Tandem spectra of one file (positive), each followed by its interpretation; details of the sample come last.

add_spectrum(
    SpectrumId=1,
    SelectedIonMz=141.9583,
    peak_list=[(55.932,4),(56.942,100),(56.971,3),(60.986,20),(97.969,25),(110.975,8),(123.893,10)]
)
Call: Reads as inorganic or metal-containing ion. A better scan would help confirm this. It comes off at 0.3 min.

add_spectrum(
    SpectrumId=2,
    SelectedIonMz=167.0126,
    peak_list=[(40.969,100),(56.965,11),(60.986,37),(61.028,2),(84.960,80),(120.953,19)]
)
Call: Reads as inorganic or metal-containing ion. It comes off at 0.3 min.

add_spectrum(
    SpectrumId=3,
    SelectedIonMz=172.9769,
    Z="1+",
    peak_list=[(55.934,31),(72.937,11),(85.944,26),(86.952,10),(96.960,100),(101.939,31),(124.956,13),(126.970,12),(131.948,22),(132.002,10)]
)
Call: Reads as inorganic or metal-containing ion. It comes off at 0.3 min.

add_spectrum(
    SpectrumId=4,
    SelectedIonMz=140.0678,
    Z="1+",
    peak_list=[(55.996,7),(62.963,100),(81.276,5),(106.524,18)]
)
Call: Reads as inorganic or metal-containing ion. A better scan would help confirm this. It comes off at 0.4 min.

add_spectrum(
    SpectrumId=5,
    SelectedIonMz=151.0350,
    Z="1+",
    peak_list=[(66.019,46),(68.982,33),(110.008,100,"CH4NO5+ (loss of C2H3N)")]
)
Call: Best ion formula, uncertain: C3H7N2O5+. Another ion of the same compound would help confirm this. It comes off at 0.4 min.

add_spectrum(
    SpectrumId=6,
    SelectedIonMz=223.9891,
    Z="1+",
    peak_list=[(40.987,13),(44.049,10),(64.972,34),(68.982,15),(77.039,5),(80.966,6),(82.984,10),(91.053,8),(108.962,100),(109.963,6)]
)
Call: Reads as inorganic or metal-containing ion. It comes off at 0.4 min.

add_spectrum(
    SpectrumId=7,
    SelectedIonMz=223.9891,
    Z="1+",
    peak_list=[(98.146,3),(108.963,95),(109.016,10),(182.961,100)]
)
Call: Reads as inorganic or metal-containing ion. A better scan would help confirm this. It comes off at 0.4 min.

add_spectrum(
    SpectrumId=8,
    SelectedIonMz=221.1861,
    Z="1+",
    peak_list=[(45.034,30,"C2H5O+"),(45.057,14),(58.065,40,"C3H8N+"),(60.081,68,"C3H10N+"),(61.996,7),(103.898,6),(104.106,100,"C5H14NO+")]
)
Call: Best ion formula, uncertain: C10H25N2O3+. It comes off at 0.5 min.

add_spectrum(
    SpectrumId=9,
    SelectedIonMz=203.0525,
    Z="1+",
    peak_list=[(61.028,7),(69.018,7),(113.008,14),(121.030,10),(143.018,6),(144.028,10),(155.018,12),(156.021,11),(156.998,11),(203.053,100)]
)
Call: Best ion formula, uncertain: C6H12NaO6+. Possibly formed in the source. It comes off at 0.5 min.

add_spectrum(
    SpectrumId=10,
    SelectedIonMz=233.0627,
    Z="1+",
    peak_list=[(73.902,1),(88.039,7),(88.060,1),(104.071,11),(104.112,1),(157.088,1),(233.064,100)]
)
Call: Fragments with one fitting formula: 88.039 C3H6NO2+. It comes off at 0.5 min.

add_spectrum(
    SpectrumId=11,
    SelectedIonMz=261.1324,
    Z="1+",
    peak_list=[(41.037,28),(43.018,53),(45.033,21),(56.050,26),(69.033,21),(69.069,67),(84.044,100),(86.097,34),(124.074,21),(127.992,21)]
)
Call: Fragments with one fitting formula: 86.097 C5H12N+, 84.044 C4H6NO+, 69.069 C5H9+, 56.050 C3H6N+, 45.033 C2H5O+, 43.018 C2H3O+. Commonly read as 86.097 (leucine or isoleucine immonium), 84.044 (glutamate or glutamine fragment), though other structures fit. It comes off at 0.7 min.

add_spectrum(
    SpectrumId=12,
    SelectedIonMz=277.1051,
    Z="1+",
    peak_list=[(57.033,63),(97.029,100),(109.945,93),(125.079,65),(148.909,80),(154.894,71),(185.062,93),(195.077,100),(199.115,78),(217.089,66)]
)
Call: Fragments with one fitting formula: 97.029 C5H5O2+, 57.033 C3H5O+. It comes off at 0.7 min.

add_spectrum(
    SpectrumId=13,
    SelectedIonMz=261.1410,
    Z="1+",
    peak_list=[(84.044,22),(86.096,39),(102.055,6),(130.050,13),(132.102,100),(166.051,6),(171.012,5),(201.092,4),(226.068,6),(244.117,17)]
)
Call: Fragments with one fitting formula: 86.096 C5H12N+. Commonly read as 86.096 (leucine or isoleucine immonium), though other structures fit. It comes off at 0.7 min.

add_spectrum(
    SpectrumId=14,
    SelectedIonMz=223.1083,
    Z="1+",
    peak_list=[(43.017,58,"C2H3O+"),(69.033,46,"C4H5O+"),(87.044,93,"C4H7O2+"),(92.049,39,"C6H6N+"),(120.042,37),(134.096,100,"C9H12N+ (loss of C2H3NO3)"),(137.070,97,"C7H9N2O+ (loss of C4H6O2)"),(162.091,32,"C10H12NO+ (loss of CH3NO2)"),(177.102,50,"C10H13N2O+ (loss of CH2O2)"),(205.097,68,"C11H13N2O2+ (loss of H2O)")]
)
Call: Likely formula C11H14N2O3 ([M+H]+, ion C11H15N2O3+). It comes off at 0.7 min.

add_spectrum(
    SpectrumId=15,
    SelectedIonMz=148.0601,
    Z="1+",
    peak_list=[(41.036,13),(41.525,6),(56.049,100,"C3H6N+ (loss of C2H4O4)"),(56.087,3),(56.333,3),(78.310,3),(84.838,5)]
)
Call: The ion is C5H10NO4+. Possibly formed in the source. It comes off at 0.7 min.

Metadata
Species: Thapsia garganica
Preparation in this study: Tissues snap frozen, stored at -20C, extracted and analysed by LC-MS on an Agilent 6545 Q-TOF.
Title: Thapsia Chemical Defense
Accession: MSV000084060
